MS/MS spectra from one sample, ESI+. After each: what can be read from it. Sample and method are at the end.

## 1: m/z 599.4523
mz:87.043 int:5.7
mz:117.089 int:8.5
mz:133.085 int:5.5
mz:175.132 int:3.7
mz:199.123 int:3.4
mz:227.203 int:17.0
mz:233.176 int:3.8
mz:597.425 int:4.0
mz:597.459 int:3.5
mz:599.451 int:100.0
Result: Best ion formula, uncertain: C34H63O8+. This scan alone may not settle the call. RT = 518 s

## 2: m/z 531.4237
mz:117.090 int:41.2 [C6H13O2+]
mz:171.137 int:38.4 [C10H19O2+]
mz:175.134 int:25.4
mz:199.169 int:44.7 [C12H23O2+]
mz:200.174 int:13.2
mz:227.200 int:100.0 [C14H27O2+]
mz:233.178 int:35.4
mz:255.233 int:35.0 [C16H31O2+]
mz:291.220 int:10.5
mz:528.437 int:11.0
Result: Best ion formula, uncertain: C30H59O7+. Confidence 0.62. RT = 529 s

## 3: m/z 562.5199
mz:175.132 int:6.6 [C9H19O3+]
mz:282.279 int:59.6 [C18H36NO+]
mz:283.283 int:5.5
mz:309.323 int:6.2
mz:310.310 int:38.2 [C20H40NO+]
mz:327.339 int:13.1
mz:544.509 int:40.8 [C36H66NO2+ loss of H2O]
mz:545.518 int:15.5 [C36H67NO2+•]
mz:559.381 int:6.2
mz:562.518 int:100.0 [precursor]
Result: C36H68NO3+; most likely C36H67NO3 as [M+H]+. No structure assigned. Confidence 0.77. RT = 539 s

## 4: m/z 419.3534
mz:125.055 int:3.8
mz:141.055 int:7.5 [C7H9O3+]
mz:149.092 int:3.7
mz:152.928 int:4.4
mz:153.055 int:100.0 [C8H9O3+]
mz:154.059 int:6.0
mz:175.154 int:5.4
mz:417.333 int:4.4
mz:417.429 int:3.9
mz:419.352 int:93.9 [precursor]
Result: C27H47O3+; most likely C27H46O3 as [M+H]+. No structure assigned. This scan alone may not settle the call. Confidence 0.76. RT = 541 s

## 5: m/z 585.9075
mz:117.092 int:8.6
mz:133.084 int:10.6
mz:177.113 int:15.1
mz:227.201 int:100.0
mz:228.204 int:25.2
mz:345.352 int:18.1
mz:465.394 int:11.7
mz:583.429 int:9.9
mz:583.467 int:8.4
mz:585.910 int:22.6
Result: Low-mass fragments fit 117.092 C6H13O2+. Formula: undetermined. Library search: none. RT = 519 s

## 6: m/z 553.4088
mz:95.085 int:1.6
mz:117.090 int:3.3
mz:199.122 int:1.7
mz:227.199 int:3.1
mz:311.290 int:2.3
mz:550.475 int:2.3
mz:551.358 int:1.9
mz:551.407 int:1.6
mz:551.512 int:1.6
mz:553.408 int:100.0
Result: Best ion formula, uncertain: C30H58NaO7+. Another ion of the same compound would help confirm this. RT = 526 s

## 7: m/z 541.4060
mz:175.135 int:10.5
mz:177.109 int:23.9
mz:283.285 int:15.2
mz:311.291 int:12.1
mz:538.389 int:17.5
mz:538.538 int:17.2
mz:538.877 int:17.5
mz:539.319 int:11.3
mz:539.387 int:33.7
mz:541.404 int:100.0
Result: Best ion formula, uncertain: C29H58NaO7+. Another ion of the same compound would help confirm this. RT = 517 s

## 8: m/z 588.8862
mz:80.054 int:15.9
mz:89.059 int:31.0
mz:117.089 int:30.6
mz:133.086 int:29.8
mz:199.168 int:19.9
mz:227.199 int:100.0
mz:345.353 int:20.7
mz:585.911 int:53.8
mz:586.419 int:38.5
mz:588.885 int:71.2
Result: Low-mass fragments fit 133.086 C6H13O3+, 89.059 C4H9O2+. Possible markers: 133.086 (polyethylene glycol unit), 89.059 (polyethylene glycol unit). Formula: undetermined. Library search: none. RT = 519 s

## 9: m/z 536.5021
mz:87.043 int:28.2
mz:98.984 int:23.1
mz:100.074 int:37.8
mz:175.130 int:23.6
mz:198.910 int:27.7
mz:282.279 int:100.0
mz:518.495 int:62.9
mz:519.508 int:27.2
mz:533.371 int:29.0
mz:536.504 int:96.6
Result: Best ion formula, uncertain: C34H66NO3+. RT = 533 s

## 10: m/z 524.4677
mz:227.201 int:37.0 [C14H27O2+]
mz:250.252 int:23.1 [C17H32N+]
mz:262.252 int:100.0 [C18H32N+]
mz:263.253 int:45.6
mz:476.442 int:19.0
mz:488.446 int:21.9 [C32H58NO2+ loss of 2 H2O]
mz:506.456 int:65.6 [C32H60NO3+ loss of H2O]
mz:507.458 int:33.0
mz:521.381 int:32.0
mz:522.384 int:25.1
Result: Probably Cer 32:2;O3, C32H61NO4, as [M+H]+. Confidence 0.75. RT = 523 s

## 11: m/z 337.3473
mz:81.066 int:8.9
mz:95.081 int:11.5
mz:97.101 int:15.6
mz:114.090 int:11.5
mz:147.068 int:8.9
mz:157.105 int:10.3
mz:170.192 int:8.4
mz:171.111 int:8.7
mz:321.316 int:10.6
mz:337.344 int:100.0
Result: Best ion formula, uncertain: C23H45O+. This scan alone may not settle the call. RT = 518 s

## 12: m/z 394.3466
mz:109.100 int:0.8 [C8H13+]
mz:134.096 int:9.0 [C9H12N+]
mz:135.103 int:0.9
mz:236.144 int:0.7
mz:251.170 int:0.8
mz:253.162 int:1.0
mz:268.181 int:1.9
mz:322.253 int:3.8 [C23H32N+ (*C(C)(C)c1ccc(Nc2ccc(C(C)(C)CC(C)(C)C)cc2)cc1)]
mz:323.251 int:1.3
mz:394.347 int:100.0 [precursor]
Result: Likely DODPA, CC(C)(C)CC(C)(C)c1ccc(Nc2ccc(C(C)(C)CC(C)(C)C)cc2)cc1 (C28H43N, [M+H]+). This scan alone may not settle the call. Confidence 0.76. RT = 541 s.
Structure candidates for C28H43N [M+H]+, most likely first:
  76% DODPA, CC(C)(C)CC(C)(C)c1ccc(Nc2ccc(C(C)(C)CC(C)(C)C)cc2)cc1
  4% CCC(C)CC(C)(C)c1ccc(Nc2ccc(C(C)(C)CC(C)(C)C)cc2)cc1
  20% other

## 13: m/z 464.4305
mz:89.058 int:13.2
mz:133.086 int:11.2
mz:139.075 int:8.8 [C8H11O2+]
mz:177.109 int:9.3
mz:195.122 int:26.3 [C8H19O5+]
mz:403.385 int:5.9
mz:447.406 int:100.0 [C26H55O5+ loss of NH3]
mz:448.405 int:22.3
mz:449.408 int:8.7
mz:464.434 int:5.8 [precursor]
Result: Best ion formula, uncertain: C26H58NO5+. This scan alone may not settle the call. Confidence 0.73. RT = 512 s.
Structure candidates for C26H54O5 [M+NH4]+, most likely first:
  24% 2-[2-[2-(2-octadecoxyethoxy)ethoxy]ethoxy]ethanol, CCCCCCCCCCCCCCCCCCOCCOCCOCCOCCO
  76% other

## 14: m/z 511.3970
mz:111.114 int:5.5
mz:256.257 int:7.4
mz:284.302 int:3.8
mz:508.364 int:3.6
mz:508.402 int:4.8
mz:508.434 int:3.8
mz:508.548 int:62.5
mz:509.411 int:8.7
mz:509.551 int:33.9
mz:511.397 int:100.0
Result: Best ion formula, uncertain: C28H56NaO6+. This scan alone may not settle the call. RT = 522 s

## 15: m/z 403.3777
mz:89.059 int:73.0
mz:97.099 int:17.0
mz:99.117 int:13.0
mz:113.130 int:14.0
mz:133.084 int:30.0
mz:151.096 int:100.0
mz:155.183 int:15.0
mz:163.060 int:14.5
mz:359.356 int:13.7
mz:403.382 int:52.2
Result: Low-mass fragments fit 99.117 C7H15+, 89.059 C4H9O2+. Possible markers: 89.059 (polyethylene glycol unit). Formula: undetermined. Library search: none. RT = 514 s

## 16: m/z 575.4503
mz:117.089 int:5.4
mz:171.139 int:42.7
mz:199.168 int:100.0 [C12H23O2+]
mz:200.173 int:13.2
mz:227.201 int:82.5 [C14H27O2+]
mz:228.203 int:9.6
mz:255.232 int:57.5 [C16H31O2+]
mz:256.237 int:13.6
mz:572.467 int:6.5
mz:573.459 int:6.9
Result: The ion is C32H63O8+. This scan alone may not settle the call. Confidence 0.92. RT = 525 s.
Structure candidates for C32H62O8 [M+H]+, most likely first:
  10% CCCCCCCCCCCC(=O)OCCOCCOCCOCCOCCOC(=O)CCCCCCCCC
  90% other

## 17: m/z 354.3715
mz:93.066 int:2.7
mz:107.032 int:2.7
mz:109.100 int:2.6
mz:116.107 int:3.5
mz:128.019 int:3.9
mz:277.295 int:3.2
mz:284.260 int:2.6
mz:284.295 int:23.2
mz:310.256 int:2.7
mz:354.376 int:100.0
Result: Low-mass fragments fit 116.107 C6H14NO+. Ranked ion formulas (unconfirmed): C23H48NO+ (25% of fragment height). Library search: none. RT = 521 s

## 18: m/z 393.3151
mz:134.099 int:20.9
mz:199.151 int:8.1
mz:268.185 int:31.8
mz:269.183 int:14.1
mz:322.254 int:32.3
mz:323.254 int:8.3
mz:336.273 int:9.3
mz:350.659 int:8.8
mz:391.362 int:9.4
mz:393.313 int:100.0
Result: Best ion formula, uncertain: C28H41O+. This scan alone may not settle the call. RT = 541 s

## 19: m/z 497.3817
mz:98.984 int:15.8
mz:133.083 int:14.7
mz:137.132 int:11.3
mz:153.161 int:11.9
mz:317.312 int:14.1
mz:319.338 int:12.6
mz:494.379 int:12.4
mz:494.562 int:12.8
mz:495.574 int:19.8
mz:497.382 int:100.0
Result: Low-mass fragments fit 137.132 C10H17+. Formula: undetermined. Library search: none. RT = 519 s

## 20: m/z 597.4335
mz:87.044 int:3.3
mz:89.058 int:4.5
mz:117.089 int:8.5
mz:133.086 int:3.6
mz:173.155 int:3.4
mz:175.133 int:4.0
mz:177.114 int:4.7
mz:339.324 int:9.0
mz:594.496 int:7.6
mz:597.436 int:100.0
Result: Best ion formula, uncertain: C32H62NaO8+. Another ion of the same compound would help confirm this. RT = 522 s

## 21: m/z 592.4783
mz:115.112 int:16.5 [C7H15O+]
mz:117.090 int:35.7 [C6H13O2+]
mz:171.137 int:64.0 [C10H19O2+]
mz:175.131 int:15.3
mz:199.169 int:83.7 [C12H23O2+]
mz:227.200 int:78.4 [C14H27O2+]
mz:233.173 int:12.7 [C12H25O4+]
mz:255.232 int:86.7 [C16H31O2+]
mz:256.236 int:11.6
mz:592.480 int:100.0 [precursor]
Result: Best ion formula, uncertain: C32H66NO8+. Another ion of the same compound would help confirm this. Confidence 0.87. RT = 526 s

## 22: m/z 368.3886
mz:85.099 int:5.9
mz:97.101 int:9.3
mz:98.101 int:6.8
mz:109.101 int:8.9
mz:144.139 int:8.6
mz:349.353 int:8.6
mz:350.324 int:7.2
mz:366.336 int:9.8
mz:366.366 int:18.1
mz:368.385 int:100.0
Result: Low-mass fragments fit 109.101 C8H13+, 97.101 C7H13+. Formula: undetermined. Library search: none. RT = 534 s

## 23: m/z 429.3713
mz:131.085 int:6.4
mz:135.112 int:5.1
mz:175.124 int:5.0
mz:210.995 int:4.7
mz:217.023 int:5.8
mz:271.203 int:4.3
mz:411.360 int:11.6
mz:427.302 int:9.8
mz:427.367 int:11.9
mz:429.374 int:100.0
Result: Best ion formula, uncertain: C29H49O2+. RT = 512 s

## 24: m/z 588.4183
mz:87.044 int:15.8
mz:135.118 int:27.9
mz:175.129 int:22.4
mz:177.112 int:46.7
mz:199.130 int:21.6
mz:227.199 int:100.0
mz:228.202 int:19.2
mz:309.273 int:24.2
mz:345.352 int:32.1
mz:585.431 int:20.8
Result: Low-mass fragments fit 135.118 C10H15+, 87.044 C4H7O2+. Formula: undetermined. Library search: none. RT = 518 s

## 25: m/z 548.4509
mz:171.138 int:17.7 [C10H19O2+]
mz:199.168 int:58.5 [C12H23O2+]
mz:200.173 int:16.4
mz:227.200 int:100.0 [C14H27O2+]
mz:228.201 int:16.9
mz:255.236 int:12.4
mz:311.292 int:9.5 [C20H39O2+]
mz:531.432 int:9.9
mz:546.449 int:11.1
mz:548.453 int:16.3 [precursor]
Result: Tentatively CCCCCCCCCCCC(=O)OCCOCCOCCOCCOC(=O)CCCCCCCCC or a related isomer (C30H58O7, [M+NH4]+). Confidence 0.52. RT = 527 s.
Structure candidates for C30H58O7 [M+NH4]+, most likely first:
  52% CCCCCCCCCCCC(=O)OCCOCCOCCOCCOC(=O)CCCCCCCCC
  48% other

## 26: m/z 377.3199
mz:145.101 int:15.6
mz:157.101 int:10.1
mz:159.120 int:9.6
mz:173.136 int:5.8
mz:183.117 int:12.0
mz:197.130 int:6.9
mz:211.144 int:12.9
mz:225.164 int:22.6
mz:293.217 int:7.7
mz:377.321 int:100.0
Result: Best ion formula, uncertain: C28H41+. RT = 534 s

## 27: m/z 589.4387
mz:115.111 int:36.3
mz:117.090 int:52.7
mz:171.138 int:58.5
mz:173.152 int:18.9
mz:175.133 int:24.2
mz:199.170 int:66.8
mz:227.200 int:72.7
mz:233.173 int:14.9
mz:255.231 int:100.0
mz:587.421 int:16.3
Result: Formula: undetermined. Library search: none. RT = 526 s

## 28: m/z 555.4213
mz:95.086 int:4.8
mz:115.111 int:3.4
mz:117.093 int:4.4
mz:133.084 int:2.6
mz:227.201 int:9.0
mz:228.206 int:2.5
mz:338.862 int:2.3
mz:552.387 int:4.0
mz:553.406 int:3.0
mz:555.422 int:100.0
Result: The ion is C30H60NaO7+. This scan alone may not settle the call. RT = 520 s

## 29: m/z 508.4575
mz:83.084 int:6.9
mz:89.059 int:41.2
mz:133.087 int:14.7
mz:239.148 int:25.8 [C10H23O6+]
mz:311.294 int:28.5
mz:312.299 int:13.9
mz:491.372 int:6.2
mz:491.432 int:100.0 [C28H59O6+ loss of NH3]
mz:492.436 int:30.1
mz:508.454 int:23.2 [precursor]
Result: Best ion formula, uncertain: C28H62NO6+. Another ion of the same compound would help confirm this. Confidence 0.86. RT = 511 s

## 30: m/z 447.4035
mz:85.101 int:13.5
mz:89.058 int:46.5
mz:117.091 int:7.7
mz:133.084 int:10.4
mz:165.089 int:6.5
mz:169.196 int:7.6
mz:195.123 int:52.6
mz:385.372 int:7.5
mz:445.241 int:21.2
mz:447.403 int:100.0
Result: The ion is C26H55O5+. This scan alone may not settle the call. RT = 513 s

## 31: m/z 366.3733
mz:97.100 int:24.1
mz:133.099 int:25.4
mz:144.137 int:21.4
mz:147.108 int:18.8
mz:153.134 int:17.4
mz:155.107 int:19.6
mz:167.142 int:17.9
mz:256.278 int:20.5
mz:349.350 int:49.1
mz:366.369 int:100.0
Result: Low-mass fragments fit 97.100 C7H13+. Formula: undetermined. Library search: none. RT = 535 s

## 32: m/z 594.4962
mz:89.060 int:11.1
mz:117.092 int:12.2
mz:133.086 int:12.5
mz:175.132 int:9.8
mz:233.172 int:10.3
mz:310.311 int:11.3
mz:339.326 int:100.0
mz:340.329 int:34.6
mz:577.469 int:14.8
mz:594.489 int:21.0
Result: Best ion formula, uncertain: C32H68NO8+. This scan alone may not settle the call. RT = 521 s

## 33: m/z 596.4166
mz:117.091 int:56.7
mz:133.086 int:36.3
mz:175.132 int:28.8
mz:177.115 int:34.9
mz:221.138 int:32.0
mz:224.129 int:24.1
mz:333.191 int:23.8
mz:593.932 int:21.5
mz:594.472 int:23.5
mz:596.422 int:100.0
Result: Low-mass fragments fit 117.091 C6H13O2+. Formula: undetermined. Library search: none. RT = 539 s

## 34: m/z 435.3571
mz:98.983 int:100.0 [H4O4P+]
mz:116.994 int:12.6
mz:151.151 int:1.8
mz:193.203 int:2.0
mz:210.984 int:2.1
mz:214.012 int:2.7
mz:267.174 int:2.9
mz:433.300 int:10.4
mz:433.347 int:2.1
mz:433.380 int:2.0
Result: Tentatively Tris(2-ethylhexyl)phosphate, CCCCC(CC)COP(=O)(OCC(CC)CCCC)OCC(CC)CCCC (C24H51O4P, [M+H]+). This scan alone may not settle the call. Confidence 0.51. RT = 524 s.
Structure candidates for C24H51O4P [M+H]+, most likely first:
  51% Tris(2-ethylhexyl)phosphate, CCCCC(CC)COP(=O)(OCC(CC)CCCC)OCC(CC)CCCC
  6% dodecyl dihexyl phosphate, CCCCCCCCCCCCOP(=O)(OCCCCCC)OCCCCCC
  4% trioctyl phosphate, CCCCCCCCOP(=O)(OCCCCCCCC)OCCCCCCCC
  39% other

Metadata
Species: Homo sapiens
MS platform: maXis
Study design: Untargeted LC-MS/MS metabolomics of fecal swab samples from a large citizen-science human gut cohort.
Material: feces
Extract: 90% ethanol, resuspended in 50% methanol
Title: AmericanGut3K dataset
MassIVE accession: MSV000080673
